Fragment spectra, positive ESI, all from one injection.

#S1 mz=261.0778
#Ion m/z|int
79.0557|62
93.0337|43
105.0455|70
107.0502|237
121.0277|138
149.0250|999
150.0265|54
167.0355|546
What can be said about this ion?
Fragment formulas: 167.0355 C8H7O4+, 149.0250 C8H5O3+, 121.0277 C7H5O2+, 107.0502 C7H7O+. Likely formula C14H12O5 ([M+H]+, ion C14H13O5+). Estimated probability 0.85. Eluted at 118 s.

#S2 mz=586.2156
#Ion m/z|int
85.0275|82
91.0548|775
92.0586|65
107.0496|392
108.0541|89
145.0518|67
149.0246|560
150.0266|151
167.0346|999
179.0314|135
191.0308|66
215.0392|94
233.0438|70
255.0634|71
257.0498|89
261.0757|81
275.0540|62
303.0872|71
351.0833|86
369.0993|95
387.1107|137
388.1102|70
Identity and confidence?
Fragment formulas: 167.0346 C8H7O4+, 149.0246 C8H5O3+, 91.0548 C7H7+. Ion formula probably C26H36NO14+. Estimated probability 0.73. Eluted at 119 s.

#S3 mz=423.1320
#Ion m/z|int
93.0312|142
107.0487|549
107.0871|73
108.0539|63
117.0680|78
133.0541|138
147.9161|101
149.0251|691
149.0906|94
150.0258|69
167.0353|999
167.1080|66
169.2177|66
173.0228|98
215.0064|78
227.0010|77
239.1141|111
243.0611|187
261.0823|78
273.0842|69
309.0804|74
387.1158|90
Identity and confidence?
Ion formula probably C20H23O10+. A better scan would help confirm this. Estimated probability 0.59. Eluted at 121 s.
Ranked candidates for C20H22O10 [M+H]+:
  COc1cc(O)c(C(=O)c2ccc(O)cc2)c(O)c1C1OC(CO)C(O)C(O)C1O 25%
  O=C(c1ccc(O)cc1)c1c(O)cc(CO)c(C2OC(CO)C(O)C(O)C2O)c1O 5%
  something else 70%

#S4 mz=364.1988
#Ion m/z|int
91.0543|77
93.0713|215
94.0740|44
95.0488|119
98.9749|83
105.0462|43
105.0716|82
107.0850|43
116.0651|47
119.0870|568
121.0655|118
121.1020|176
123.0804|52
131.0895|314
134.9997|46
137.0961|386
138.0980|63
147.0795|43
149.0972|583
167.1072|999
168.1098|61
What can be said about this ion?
Peaks explained: 167.1072 C10H15O2+, 149.0972 C10H13O+, 137.0961 C9H13O+, 119.0870 C9H11+. Likely formula C16H26O8 ([M+NH4]+, ion C16H30NO8+). Estimated probability 0.80. Eluted at 123 s.

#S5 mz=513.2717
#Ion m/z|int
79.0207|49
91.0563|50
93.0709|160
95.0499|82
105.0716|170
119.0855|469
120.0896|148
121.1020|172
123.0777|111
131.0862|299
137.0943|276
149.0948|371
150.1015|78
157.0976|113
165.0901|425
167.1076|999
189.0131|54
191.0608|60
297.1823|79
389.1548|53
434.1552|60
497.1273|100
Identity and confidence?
Main product ions: 167.1076 C10H15O2+, 119.0855 C9H11+. Ion formula probably C26H41O10+. Estimated probability 0.55. Eluted at 123 s.

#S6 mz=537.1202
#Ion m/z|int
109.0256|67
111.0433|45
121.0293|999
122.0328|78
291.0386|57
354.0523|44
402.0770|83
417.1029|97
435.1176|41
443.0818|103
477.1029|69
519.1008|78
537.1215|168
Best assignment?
Likely formula C24H24O14 ([M+H]+, ion C24H25O14+). A better scan would help confirm this. Estimated probability 0.70. Eluted at 143 s.
Ranked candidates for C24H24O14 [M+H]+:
  COc1cc(O)c2c(=O)c(OC3OC(C)C(O)C(O)C3O)c(-c3cc(O)c(O)c(O)c3)oc2c1OC(C)=O 31%
  something else 69%

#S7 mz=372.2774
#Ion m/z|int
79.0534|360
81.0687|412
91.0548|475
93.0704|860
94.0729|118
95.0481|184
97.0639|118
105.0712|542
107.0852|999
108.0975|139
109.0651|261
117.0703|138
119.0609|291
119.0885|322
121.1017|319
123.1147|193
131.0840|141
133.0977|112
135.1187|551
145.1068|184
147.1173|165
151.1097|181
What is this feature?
Assigned ions: 107.0852 C8H11+, 93.0704 C7H9+. Ion formula probably C20H38NO5+. Estimated probability 0.88. Eluted at 178 s.

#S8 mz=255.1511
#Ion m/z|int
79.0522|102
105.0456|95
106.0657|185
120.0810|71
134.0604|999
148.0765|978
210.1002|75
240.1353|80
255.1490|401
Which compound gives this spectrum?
Peaks explained: 148.0765 C9H10NO+, 134.0604 C8H8NO+, 106.0657 C7H8N+, 105.0456 C6H5N2+. Likely formula C16H18N2O ([M+H]+, ion C16H19N2O+). Estimated probability 0.80. Eluted at 192 s.
Ranked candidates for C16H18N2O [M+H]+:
  N,N-dimethyl-4-[4-(methylamino)benzoyl]aniline, CNc1ccc(C(=O)c2ccc(N(C)C)cc2)cc1 32%
  3-amino-N-(2,4-dimethylphenyl)-4-methylbenzamide, Cc1ccc(NC(=O)c2ccc(C)c(N)c2)c(C)c1 9%
  1,3-dimethyl-1-(4-methylphenyl)-3-phenylurea, Cc1ccc(N(C)C(=O)N(C)c2ccccc2)cc1 3%
  something else 56%

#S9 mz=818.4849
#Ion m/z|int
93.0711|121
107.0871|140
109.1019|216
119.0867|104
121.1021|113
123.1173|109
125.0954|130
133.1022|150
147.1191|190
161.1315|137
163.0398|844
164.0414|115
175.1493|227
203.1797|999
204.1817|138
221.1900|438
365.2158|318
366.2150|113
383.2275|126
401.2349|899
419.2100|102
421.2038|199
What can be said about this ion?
Tentatively CC1(O)CCC2C(C)(C)C(O)CCC2(C)C1COc1ccc2ccc(=O)oc2c1 or a related isomer (C24H32O5, [2M+NH4]+). Another ion of the same compound would help confirm this. Estimated probability 0.69. Eluted at 199 s.

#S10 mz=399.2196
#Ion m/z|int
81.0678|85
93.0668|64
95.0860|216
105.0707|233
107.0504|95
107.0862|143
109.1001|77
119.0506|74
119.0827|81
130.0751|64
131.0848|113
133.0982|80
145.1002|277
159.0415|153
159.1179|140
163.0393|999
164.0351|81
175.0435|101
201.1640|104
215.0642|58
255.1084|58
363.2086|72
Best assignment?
Assigned ions: 163.0393 C9H7O3+, 145.1002 C11H13+. Likely formula C24H30O5 ([M+H]+, ion C24H31O5+). Estimated probability 0.82. Eluted at 200 s.
Ranked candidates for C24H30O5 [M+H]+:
  CC(=CCOc1ccc2ccc(=O)oc2c1)CCC=C(C)CCC(=O)C(C)(C)O 23%
  CC(=CCCC(C)(O)C=CCC(C)=CCOc1ccc2ccc(=O)oc2c1)CO 7%
  Gumosin, CC1(O)C=CC2C(C)(C)C(O)CCC2(C)C1COc1ccc2ccc(=O)oc2c1 7%
  Assafoetidnol A, C=C1CC(O)C2C(C)(C)C(O)CCC2(C)C1COc1ccc2ccc(=O)oc2c1 6%
  something else 57%

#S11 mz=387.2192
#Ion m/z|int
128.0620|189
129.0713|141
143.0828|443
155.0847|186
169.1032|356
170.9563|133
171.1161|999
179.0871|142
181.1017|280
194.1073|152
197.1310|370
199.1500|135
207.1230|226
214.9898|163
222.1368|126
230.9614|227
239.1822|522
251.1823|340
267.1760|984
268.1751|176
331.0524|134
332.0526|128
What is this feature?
Main product ions: 267.1760 C19H23O+, 239.1822 C18H23+, 171.1161 C13H15+. Ion formula probably C23H31O5+. Estimated probability 0.53. Eluted at 211 s.

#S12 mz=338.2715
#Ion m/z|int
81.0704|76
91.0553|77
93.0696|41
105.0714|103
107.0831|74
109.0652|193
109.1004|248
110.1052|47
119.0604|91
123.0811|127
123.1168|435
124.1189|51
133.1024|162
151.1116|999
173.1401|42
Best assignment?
Fragment formulas: 151.1116 C10H15O+, 123.1168 C9H15+, 109.1004 C8H13+, 109.0652 C7H9O+. Ion formula probably C20H36NO3+. Estimated probability 0.80. Eluted at 226 s.

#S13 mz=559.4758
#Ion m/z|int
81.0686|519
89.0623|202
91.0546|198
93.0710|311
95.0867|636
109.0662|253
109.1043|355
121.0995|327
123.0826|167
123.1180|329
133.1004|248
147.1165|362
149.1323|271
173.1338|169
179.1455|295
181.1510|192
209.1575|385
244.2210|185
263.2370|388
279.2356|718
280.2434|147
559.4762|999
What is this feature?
Ion formula probably C36H63O4+. Another ion of the same compound would help confirm this. Estimated probability 0.53. Eluted at 300 s.

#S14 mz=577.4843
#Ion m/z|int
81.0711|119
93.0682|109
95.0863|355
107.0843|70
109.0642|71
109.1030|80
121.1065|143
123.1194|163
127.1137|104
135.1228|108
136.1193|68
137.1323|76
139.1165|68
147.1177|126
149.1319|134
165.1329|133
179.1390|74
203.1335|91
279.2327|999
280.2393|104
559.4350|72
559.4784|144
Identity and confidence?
Peaks explained: 559.4784 C36H63O4+, 279.2327 C18H31O2+, 149.1319 C11H17+, 95.0863 C7H11+. Ion formula probably C36H65O5+. Eluted at 302 s.

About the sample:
Instrument: Maxis II HD Bruker q-TOF
Run type: standard
Material: 3-hydroxy-2-phenylchromen-4-one
Title: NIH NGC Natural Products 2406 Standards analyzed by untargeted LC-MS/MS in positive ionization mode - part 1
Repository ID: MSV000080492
